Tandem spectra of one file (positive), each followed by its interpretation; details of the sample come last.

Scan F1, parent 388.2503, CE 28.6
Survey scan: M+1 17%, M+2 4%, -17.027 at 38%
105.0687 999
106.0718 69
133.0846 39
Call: Tentative composition C16H38NO9+. This ion alone may not settle the call. (p = 0.71). Elutes at 348 s.
Fragment ions: 105.0687 = C8H9+

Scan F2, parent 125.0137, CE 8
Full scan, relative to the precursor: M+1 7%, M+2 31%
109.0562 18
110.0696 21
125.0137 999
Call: Composition C7H6Cl+; not identified further. May be an in-source fragment. Elutes at 349 s.

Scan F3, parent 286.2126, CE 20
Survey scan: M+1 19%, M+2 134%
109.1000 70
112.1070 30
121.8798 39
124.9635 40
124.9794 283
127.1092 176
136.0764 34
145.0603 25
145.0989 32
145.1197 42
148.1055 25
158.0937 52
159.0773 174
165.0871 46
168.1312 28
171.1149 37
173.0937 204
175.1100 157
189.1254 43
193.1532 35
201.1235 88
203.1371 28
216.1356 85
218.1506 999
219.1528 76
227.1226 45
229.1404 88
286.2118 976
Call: Mass differences fit C5H8 to 218.1506. Fragments with one fitting formula: 109.1000 C8H13+. Elutes at 361 s.

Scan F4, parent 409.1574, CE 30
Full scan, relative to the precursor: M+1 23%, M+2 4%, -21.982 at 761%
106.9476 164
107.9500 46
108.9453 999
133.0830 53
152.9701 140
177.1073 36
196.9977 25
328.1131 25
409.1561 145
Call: Tentative composition C22H26NaO6+. This ion alone may not settle the call. Some main peaks are unassigned, so the spectrum may be mixed. Elutes at 352 s.

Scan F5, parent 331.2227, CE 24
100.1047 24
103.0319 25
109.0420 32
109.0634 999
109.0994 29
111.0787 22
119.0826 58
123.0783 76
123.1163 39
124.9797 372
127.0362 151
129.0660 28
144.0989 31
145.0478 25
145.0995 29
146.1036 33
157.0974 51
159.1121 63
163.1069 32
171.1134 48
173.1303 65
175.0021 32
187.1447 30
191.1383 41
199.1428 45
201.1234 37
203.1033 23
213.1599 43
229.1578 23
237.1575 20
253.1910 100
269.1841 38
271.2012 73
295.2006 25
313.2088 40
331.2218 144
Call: [M+H]+ of C21H30O3; best candidate, uncertain: hydroxyprogesterone, CC(=O)C1(O)CCC2C3CCC4=CC(=O)CCC4(C)C3CCC21C. Likely class: Steroids and steroid derivatives. A better scan would help confirm this. (p = 0.51). Elutes at 358 s.
Structure candidates for C21H30O3 [M+H]+, most likely first: 0.51 hydroxyprogesterone, CC(=O)C1(O)CCC2C3CCC4=CC(=O)CCC4(C)C3CCC21C | 0.10 16alpha-hydroxyprogesterone, CC(=O)C1C(O)CC2C3CCC4=CC(=O)CCC4(C)C3CCC21C | 0.05 CC(=O)C1CCC2(O)C3CCC4=CC(=O)CCC4(C)C3CCC12C | 0.04 CC(=O)C1(O)CC(C)C2C3CCC4=CC(=O)CCC4C3CCC21C | 0.03 15beta-Hydroxyprogesterone, CC(=O)C1CC(O)C2C3CCC4=CC(=O)CCC4(C)C3CCC12C | 0.27 other
Fragment ions: 331.2218 = C21H31O3+ (precursor) | 173.1303 = C13H17+ | 109.0634 = C7H9O+

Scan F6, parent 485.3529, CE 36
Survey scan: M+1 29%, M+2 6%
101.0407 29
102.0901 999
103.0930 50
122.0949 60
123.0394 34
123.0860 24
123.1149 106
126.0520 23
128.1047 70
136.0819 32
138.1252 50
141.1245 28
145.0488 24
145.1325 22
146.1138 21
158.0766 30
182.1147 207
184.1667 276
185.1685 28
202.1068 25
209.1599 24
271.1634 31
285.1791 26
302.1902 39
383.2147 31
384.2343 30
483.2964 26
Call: Fragments with one fitting formula: 123.1149 C9H15+, 122.0949 C8H12N+. Elutes at 371 s.

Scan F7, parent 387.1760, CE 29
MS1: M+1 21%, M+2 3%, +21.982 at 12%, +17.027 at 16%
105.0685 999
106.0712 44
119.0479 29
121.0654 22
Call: [M+H]+ of C22H26O6; best candidate, uncertain: Cc1ccc(C2OC3COC(c4ccc(C)cc4)OC3C(C(O)CO)O2)cc1. (p = 0.51). Elutes at 358 s.
Structure candidates for C22H26O6 [M+H]+, most likely first: 0.51 Cc1ccc(C2OC3COC(c4ccc(C)cc4)OC3C(C(O)CO)O2)cc1 | 0.05 Cc1ccc(C2OCC(C3OC(c4ccc(C)cc4)OC3C(O)CO)O2)cc1 | 0.04 Cc1ccc(C2OCC(C(O)C(O)C3COC(c4ccc(C)cc4)O3)O2)cc1 | 0.40 other
Fragment ions: 105.0685 = C8H9+

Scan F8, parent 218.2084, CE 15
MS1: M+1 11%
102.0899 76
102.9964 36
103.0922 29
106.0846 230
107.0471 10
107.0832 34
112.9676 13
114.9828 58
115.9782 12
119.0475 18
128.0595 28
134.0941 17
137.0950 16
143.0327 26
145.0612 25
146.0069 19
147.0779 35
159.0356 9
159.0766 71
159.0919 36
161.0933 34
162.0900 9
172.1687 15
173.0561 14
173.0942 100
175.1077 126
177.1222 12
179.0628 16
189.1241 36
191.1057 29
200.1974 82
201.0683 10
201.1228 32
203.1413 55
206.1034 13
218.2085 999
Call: Mass differences fit H2O to 200.1974. Fragments with one fitting formula: 172.1687 C10H22NO+, 106.0846 C4H12NO2+. Elutes at 355 s.

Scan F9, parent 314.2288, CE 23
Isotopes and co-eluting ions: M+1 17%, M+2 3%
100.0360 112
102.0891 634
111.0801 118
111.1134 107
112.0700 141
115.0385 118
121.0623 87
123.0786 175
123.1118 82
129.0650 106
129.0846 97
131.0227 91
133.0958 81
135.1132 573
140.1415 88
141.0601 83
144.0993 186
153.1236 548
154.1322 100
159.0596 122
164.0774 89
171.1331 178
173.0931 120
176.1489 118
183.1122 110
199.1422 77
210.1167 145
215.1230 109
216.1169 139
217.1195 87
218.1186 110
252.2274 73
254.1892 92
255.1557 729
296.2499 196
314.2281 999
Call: Composition C17H32NO4+; not identified further. A better scan would help confirm this. Elutes at 361 s.

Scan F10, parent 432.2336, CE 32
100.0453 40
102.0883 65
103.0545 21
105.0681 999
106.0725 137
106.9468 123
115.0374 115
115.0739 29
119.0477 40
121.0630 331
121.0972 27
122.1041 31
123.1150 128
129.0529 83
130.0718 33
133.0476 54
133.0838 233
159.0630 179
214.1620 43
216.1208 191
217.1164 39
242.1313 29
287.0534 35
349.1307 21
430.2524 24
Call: C24H34NO6+; most likely C24H30O6 as [M+NH4]+. No structure assigned. A better scan would help confirm this. (p = 0.82) The spectrum may be mixed. Elutes at 367 s.
Fragment ions: 216.1208 = C10H18NO4+ | 159.0630 = C7H11O4+ | 133.0476 = C5H9O4+ | 129.0529 = C6H9O3+ | 123.1150 = C9H15+ | 121.0630 = C8H9O+ | 119.0477 = C8H7O+ | 115.0374 = C5H7O3+ | 105.0681 = C8H9+

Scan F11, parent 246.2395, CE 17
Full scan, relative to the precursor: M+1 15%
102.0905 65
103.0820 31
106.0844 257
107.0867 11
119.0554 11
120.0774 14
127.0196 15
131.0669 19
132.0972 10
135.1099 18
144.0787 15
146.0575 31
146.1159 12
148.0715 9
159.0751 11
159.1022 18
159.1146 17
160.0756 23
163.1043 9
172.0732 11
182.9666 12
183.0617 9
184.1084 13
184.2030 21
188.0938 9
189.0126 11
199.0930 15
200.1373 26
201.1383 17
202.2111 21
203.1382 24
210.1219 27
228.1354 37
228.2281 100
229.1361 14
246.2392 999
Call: Composition C14H32NO2+; not identified further. A better scan would help confirm this. (p = 0.97). Elutes at 364 s.
Structure candidates, most likely first: 0.39 2-[decyl(2-hydroxyethyl)amino]ethanol, CCCCCCCCCCN(CCO)CCO as [M+H]+ | 0.07 Myristic acid, CCCCCCCCCCCCCC(=O)O as [M+NH4]+ | 0.54 other
Fragment ions: 246.2392 = C14H32NO2+ (precursor) | 146.1159 = C7H16NO2+ | 106.0844 = C4H12NO2+ | 102.0905 = C5H12NO+

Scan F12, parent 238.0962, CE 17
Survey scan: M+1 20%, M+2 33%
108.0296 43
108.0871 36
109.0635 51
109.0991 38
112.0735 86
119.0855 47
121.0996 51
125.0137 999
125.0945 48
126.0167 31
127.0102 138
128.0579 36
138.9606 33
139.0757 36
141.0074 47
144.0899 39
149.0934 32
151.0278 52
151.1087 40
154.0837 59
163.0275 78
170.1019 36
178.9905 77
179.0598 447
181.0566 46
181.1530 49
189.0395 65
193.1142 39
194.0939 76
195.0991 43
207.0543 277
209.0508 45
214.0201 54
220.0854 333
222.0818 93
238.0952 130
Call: Composition C13H17ClNO+; not identified further. Likely class: Benzene and substituted derivatives. A better scan would help confirm this. (p = 0.98). Elutes at 371 s.
Fragment ions: 238.0952 = C13H17ClNO+ (precursor) | 207.0543 = C12H12ClO+ (CH5N lost) | 179.0598 = C11H12Cl+ (C2H5NO lost) | 125.0945 = C8H13O+ | 125.0137 = C7H6Cl+ | 121.0996 = C9H13+ | 109.0635 = C7H9O+

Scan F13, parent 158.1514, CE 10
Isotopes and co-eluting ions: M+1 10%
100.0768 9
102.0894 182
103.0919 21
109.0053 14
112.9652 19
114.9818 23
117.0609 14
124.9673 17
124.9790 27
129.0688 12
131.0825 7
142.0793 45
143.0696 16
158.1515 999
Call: Mass differences fit C4H8 to 102.0894. Elutes at 370 s.

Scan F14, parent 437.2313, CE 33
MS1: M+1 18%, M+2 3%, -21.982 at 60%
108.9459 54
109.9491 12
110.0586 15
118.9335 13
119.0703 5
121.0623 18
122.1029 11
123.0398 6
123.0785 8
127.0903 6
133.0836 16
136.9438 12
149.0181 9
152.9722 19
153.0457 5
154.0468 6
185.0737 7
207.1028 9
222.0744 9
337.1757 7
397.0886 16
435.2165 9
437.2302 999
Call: Tentative composition C18H38NaO10+. This ion alone may not settle the call. Elutes at 367 s.

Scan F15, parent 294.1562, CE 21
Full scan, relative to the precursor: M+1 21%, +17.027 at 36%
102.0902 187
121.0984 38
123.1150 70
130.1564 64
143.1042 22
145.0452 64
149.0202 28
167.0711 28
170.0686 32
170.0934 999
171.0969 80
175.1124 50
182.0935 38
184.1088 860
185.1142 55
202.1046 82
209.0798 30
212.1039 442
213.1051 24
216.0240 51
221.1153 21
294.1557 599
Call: Tentative composition C18H20N3O+. A better scan would help confirm this. Some main peaks are unassigned, so the spectrum may be mixed. Elutes at 354 s.

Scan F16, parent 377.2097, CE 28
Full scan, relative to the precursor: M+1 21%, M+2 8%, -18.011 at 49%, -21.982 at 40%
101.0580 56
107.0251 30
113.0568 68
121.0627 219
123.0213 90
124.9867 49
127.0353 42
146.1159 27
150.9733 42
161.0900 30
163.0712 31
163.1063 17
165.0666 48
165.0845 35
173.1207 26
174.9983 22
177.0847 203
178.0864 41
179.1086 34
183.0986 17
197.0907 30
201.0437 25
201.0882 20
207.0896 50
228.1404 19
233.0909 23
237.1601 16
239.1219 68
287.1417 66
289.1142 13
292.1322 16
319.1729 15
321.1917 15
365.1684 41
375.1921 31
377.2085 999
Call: Fragments with one fitting formula: 163.1063 C6H15N2O3+, 161.0900 C6H13N2O3+. Elutes at 356 s.

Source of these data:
Species: Homo sapiens
Instrument: Agilent 6550 QTOF
Method: RPLC positive mode
Material: follicular fluid
Sample: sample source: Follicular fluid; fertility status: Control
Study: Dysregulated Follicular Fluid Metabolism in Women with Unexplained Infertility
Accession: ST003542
